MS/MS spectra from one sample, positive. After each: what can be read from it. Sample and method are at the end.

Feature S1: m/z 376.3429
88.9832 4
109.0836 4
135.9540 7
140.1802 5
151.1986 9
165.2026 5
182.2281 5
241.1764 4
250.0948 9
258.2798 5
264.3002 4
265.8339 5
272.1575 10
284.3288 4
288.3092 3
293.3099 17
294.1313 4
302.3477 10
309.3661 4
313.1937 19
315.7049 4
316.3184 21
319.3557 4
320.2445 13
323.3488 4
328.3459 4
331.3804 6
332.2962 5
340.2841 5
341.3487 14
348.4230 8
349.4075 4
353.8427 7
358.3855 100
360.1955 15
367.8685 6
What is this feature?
Best ion formula, uncertain: C21H46NO4+. Another ion of the same compound would help confirm this. Observed at 32.2 min.

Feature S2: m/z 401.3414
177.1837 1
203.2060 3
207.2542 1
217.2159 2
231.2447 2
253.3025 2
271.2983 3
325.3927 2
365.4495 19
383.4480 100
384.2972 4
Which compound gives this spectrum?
Composition C27H45O2+; not identified further. This scan alone may not settle the call. Some main peaks are unassigned, so the spectrum may be mixed. Observed at 32.3 min.

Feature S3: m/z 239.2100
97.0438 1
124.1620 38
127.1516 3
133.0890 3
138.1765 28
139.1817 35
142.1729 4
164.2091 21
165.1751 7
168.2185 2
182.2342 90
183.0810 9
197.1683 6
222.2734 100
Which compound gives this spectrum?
Composition C14H27N2O+; not identified further. This scan alone may not settle the call. Some main peaks are unassigned, so the spectrum may be mixed. Observed at 32.3 min.

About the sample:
Organism: Homo sapiens
Acquired on: LTQ Orbitrap Velos
Preparation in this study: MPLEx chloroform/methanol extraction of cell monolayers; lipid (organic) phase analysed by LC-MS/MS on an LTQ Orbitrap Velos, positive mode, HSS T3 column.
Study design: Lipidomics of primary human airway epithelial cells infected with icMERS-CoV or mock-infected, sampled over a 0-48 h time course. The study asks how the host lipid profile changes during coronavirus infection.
Material: primary human airway epithelial cells
Method: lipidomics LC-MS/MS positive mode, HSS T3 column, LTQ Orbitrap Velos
Treatment: mock infection
Time: 24 h
Project: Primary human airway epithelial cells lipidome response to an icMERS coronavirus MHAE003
